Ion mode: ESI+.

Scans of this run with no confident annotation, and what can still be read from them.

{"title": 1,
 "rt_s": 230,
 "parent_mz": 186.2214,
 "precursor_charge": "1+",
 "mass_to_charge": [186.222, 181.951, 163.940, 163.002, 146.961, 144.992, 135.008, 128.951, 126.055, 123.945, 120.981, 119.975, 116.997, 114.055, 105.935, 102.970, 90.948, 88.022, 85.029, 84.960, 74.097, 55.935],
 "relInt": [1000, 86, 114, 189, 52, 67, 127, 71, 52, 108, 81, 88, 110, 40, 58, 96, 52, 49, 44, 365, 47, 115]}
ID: Ion formula probably C12H28N+. This spectrum alone may not be enough to confirm it. Some main peaks are unassigned, so the spectrum may be mixed.

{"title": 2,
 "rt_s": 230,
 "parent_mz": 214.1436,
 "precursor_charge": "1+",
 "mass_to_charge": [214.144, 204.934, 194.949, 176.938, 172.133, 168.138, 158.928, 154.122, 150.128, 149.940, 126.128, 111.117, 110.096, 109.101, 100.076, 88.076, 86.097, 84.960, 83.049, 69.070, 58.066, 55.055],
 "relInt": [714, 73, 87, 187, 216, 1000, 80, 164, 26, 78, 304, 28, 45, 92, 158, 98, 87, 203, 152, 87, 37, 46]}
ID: C11H20NO3+; most likely C11H19NO3 as [M+H]+. No structure assigned. Likely class: Carboxylic acids and derivatives.
Chance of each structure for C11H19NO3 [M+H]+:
4-methyl-2-[[(Z)-4-oxopent-2-en-2-yl]amino]pentanoic acid, CC(=O)C=C(C)NC(CC(C)C)C(=O)O 17%
CCC(C)C(NC(C)=CC(C)=O)C(=O)O (in silico) 3%
something else 80%
Peaks:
214.144: C11H20NO3+ (precursor)
172.133: C9H18NO2+
168.138: C10H18NO+
154.122: C9H16NO+
126.128: C8H16N+
110.096: C7H12N+
109.101: C8H13+
100.076: C5H10NO+
88.076: C4H10NO+
86.097: C5H12N+
83.049: C5H7O+
69.070: C5H9+
55.055: C4H7+

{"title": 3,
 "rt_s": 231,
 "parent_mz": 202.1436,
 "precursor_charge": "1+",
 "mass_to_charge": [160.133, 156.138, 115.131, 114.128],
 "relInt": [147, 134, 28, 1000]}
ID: Likely N-Acetylaminooctanoic acid, CCCCCCC(NC(C)=O)C(=O)O (C10H19NO3, [M+H]+). Likely class: Carboxylic acids and derivatives.
Chance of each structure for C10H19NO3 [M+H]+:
N-Acetylaminooctanoic acid, CCCCCCC(NC(C)=O)C(=O)O 73%
something else 27%
Peaks:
160.133: C8H18NO2+
156.138: C9H18NO+
114.128: C7H16N+

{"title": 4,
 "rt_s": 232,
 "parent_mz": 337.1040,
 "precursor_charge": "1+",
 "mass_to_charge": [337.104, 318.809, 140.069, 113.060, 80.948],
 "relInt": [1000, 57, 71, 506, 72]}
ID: C18H18NaO5+; most likely C18H18O5 as [M+Na]+. No structure assigned.
Peaks:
337.104: C18H18NaO5+ (precursor)
113.060: C6H9O2+

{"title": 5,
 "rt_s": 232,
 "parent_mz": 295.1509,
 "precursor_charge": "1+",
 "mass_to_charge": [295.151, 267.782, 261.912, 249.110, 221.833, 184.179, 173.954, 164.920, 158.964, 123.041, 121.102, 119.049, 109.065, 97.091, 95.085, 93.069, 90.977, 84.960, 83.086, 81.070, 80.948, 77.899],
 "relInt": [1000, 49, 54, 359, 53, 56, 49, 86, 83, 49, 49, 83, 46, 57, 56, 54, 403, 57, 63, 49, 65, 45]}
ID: Neutral losses: C2H6O to 249.110. Small ions: 109.065 C7H9O+, 95.085 C7H11+, 93.069 C7H9+, 83.086 C6H11+, 81.070 C6H9+.

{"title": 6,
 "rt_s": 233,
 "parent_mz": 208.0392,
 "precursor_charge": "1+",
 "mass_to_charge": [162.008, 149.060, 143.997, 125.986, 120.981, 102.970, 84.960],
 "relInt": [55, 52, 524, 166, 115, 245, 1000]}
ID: Reads as calcium adduct ion (CaC7H10N3O2+).

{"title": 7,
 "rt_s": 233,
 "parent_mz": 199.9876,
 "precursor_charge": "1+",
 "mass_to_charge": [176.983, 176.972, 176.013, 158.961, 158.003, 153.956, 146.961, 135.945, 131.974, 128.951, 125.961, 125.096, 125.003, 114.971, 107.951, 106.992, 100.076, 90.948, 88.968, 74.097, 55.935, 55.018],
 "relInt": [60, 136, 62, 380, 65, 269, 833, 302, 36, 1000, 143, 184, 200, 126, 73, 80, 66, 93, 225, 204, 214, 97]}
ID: Likely inorganic or metal-containing ion.

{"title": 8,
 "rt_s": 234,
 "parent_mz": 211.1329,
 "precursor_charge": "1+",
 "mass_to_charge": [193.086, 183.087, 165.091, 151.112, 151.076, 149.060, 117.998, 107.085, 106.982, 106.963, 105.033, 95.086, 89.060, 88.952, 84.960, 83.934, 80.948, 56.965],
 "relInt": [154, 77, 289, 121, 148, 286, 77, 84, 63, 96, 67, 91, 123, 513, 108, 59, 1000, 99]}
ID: The ion is C12H19O3+. A better scan would help confirm this. Some main peaks are unassigned, so the spectrum may be mixed.

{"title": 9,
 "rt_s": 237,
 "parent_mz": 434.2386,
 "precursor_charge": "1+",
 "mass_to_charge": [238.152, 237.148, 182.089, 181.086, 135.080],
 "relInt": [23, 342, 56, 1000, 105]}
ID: C20H36NO9+; most likely C20H32O9 as [M+NH4]+. No structure assigned.
Peaks:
237.148: C14H21O3+
181.086: C10H13O3+
135.080: C9H11O+

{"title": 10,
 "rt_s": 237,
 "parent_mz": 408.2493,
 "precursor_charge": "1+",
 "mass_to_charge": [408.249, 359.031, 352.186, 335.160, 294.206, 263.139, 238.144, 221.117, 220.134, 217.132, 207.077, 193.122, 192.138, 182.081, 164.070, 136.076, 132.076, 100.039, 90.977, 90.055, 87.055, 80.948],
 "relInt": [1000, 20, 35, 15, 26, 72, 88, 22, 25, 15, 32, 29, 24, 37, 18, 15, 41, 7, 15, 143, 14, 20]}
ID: Ranked ion formulas (unconfirmed): C21H34N3O5+, score 0.47. Neutral losses: C4H8 to 352.186. Small ions: 136.076 C8H10NO+, 100.039 C4H6NO2+, 90.055 C3H8NO2+, 87.055 C3H7N2O+.

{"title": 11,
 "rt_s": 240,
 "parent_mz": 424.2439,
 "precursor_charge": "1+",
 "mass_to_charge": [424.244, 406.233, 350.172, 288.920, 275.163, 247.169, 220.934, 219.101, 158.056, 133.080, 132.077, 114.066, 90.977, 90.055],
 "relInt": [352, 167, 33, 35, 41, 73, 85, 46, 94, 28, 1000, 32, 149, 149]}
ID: Ion formula probably C21H34N3O6+. Likely class: Carboxylic acids and derivatives.
Peaks:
424.244: C21H34N3O6+ (precursor)
406.233: C21H32N3O5+
247.169: C16H23O2+
219.101: C13H15O3+
158.056: C5H8N3O3+
132.077: C4H10N3O2+
90.055: C3H8NO2+

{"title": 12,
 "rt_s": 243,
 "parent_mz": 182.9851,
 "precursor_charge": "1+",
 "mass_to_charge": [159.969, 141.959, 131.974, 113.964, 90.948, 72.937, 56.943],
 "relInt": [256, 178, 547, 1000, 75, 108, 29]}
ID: Likely inorganic or metal-containing ion.

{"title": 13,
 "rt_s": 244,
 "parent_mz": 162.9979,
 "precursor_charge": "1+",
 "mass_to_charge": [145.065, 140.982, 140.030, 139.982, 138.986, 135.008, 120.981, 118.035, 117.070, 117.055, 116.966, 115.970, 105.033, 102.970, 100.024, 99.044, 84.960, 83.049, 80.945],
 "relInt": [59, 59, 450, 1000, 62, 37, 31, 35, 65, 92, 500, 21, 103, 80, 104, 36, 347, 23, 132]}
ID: No annotation.

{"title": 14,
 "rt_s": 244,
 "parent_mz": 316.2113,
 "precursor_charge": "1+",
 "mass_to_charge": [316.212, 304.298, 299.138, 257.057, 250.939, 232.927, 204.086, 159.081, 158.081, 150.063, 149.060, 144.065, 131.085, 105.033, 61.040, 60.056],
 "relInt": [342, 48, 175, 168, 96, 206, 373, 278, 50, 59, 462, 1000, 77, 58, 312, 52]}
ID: Ranked ion formulas (unconfirmed): C16H30NO5+, score 0.66. The first would be C16H29NO5 as [M+H]+. Assuming C16H30NO5+: assigned ions: 204.086 C8H14NO5+, 159.081 C11H11O+, 158.081 C7H12NO3+, 149.060 C9H9O2+, 144.065 C6H10NO3+, 131.085 C10H11+, 105.033 C7H5O+.

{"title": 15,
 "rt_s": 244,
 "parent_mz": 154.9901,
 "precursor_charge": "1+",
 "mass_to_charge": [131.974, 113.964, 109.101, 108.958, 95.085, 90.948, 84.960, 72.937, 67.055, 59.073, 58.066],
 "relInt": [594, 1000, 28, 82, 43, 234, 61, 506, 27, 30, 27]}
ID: Likely inorganic or metal-containing ion.
